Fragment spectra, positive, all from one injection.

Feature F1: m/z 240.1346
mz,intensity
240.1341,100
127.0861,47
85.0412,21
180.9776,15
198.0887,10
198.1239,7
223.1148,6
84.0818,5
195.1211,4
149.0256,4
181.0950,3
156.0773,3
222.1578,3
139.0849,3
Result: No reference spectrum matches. Formula: undetermined. Mass differences fit C2H2O to 198.1239, C3H6 to 198.0887. Fragments with one fitting formula: 84.0818 C5H10N+. RT 9 s.

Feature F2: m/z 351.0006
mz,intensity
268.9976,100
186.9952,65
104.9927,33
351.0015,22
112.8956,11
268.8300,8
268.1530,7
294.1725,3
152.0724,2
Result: Likely salt cluster ion: C8H12O8Na5+. RT 22 s.

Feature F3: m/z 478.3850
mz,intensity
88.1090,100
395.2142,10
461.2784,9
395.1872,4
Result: Ion formula probably C29H52NO4+. This scan alone may not settle the call. RT 12 s.

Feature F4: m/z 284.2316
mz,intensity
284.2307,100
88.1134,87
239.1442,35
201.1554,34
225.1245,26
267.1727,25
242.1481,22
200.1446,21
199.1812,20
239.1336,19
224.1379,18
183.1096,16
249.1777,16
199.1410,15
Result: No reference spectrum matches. Formula: undetermined. Fragments with one fitting formula: 88.1134 C5H14N+. RT 6 s.

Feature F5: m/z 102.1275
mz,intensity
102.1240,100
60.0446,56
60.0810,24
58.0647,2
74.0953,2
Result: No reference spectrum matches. Formula: undetermined. Mass differences fit C3H6 to 60.0810. Fragments with one fitting formula: 60.0810 C3H10N+. RT 5 s.

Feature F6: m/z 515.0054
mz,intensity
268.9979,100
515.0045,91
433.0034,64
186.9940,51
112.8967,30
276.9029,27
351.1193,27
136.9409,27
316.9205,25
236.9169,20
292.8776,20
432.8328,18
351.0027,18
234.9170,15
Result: Reads as inorganic or metal-containing ion. RT 23 s.

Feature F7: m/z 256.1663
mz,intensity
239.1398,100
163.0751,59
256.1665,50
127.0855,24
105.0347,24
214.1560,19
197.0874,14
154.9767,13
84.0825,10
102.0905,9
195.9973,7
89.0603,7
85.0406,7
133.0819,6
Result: Ion formula probably C12H22N3O3+. RT 6 s.
Assigned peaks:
- m/z 85.0406 C3H5N2O+
- m/z 102.0905 C5H12NO+
- m/z 105.0347 C7H5O+
- m/z 163.0751 C10H11O2+ loss of C2H11N3O
- m/z 214.1560 C10H20N3O2+ loss of C2H2O
- m/z 239.1398 C12H19N2O3+ loss of NH3
- m/z 256.1665 precursor

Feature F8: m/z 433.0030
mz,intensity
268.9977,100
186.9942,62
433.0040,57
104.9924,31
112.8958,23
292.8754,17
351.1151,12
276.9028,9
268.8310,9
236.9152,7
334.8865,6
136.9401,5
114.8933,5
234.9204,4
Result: Likely salt cluster ion: C10H15O10Na6+. RT 22 s.

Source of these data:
Sample origin: Homo sapiens
Study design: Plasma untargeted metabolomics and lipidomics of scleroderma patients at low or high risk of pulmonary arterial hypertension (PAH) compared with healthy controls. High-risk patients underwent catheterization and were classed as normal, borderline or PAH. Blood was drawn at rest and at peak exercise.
Treatment: peak exercise
Clinical group: scleroderma, high risk, borderline pulmonary pressures
Material: plasma
Method: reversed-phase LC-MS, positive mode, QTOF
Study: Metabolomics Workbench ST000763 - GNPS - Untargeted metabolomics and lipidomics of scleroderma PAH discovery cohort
